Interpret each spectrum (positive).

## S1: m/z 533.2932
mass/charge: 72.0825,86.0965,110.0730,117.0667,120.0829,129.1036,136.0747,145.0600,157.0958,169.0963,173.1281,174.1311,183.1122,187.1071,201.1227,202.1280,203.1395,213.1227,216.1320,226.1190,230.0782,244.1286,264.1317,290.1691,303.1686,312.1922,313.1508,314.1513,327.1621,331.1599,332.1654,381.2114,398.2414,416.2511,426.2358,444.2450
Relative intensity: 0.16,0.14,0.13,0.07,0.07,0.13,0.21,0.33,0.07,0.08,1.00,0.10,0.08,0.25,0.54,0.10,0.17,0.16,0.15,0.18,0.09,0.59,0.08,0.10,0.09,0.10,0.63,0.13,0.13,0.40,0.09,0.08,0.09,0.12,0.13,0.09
annotation: -,C5H12N+,-,C4H9N2O2+,-,-,C8H10NO+,C5H9N2O3+,-,C8H13N2O2+,C8H17N2O2+,-,C9H15N2O2+,C8H15N2O3+,C9H17N2O3+,-,C9H19N2O3+,C10H17N2O3+,-,C10H16N3O3+,-,C10H18N3O4+,-,-,-,C15H26N3O4+,C13H21N4O5+,-,C9H23N6O7+,C13H23N4O6+,-,-,-,-,-,C19H34N5O7+ (loss of C3H7NO2)
Likely formula C22H40N6O9 ([M+H]+, ion C22H41N6O9+). Estimated probability 0.75. Eluted at 166 s.

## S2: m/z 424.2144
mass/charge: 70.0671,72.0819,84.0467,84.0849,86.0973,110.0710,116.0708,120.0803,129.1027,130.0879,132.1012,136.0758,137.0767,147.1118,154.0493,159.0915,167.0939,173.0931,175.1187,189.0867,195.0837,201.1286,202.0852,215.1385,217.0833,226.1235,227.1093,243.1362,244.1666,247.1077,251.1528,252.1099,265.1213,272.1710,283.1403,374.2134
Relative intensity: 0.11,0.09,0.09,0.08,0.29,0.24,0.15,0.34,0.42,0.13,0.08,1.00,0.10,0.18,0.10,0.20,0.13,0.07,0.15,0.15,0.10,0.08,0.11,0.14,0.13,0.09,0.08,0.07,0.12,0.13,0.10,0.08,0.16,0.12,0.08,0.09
Small ions: 159.0915 C10H11N2+, 136.0758 C8H10NO+, 116.0708 C5H10NO2+, 110.0710 C5H8N3+. Often a marker: 159.0915 (tryptophan immonium), 136.0758 (tyrosine immonium), 110.0710 (histidine immonium); isomers are possible. No confident formula. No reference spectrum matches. Eluted at 168 s.

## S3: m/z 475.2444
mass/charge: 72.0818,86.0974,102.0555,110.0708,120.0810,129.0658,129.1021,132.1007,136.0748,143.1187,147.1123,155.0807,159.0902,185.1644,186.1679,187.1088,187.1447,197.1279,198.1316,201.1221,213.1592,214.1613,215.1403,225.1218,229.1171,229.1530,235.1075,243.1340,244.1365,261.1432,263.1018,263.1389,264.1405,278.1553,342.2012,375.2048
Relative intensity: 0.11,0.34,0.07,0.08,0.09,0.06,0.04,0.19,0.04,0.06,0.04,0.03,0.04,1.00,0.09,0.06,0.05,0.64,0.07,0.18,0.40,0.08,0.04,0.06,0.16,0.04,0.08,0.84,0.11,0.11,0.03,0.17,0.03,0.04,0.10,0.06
Small ions: 129.0658 C5H9N2O2+, 110.0708 C5H8N3+, 102.0555 C4H8NO2+. No confident formula. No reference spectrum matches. Eluted at 197 s.

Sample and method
Source: Mus musculus
Mass spectrometer: impact
Preparation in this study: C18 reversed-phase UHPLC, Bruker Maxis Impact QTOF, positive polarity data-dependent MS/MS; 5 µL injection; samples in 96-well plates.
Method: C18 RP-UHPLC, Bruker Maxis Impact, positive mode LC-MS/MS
Tags: GNPS, Metabolomics, mus musculus
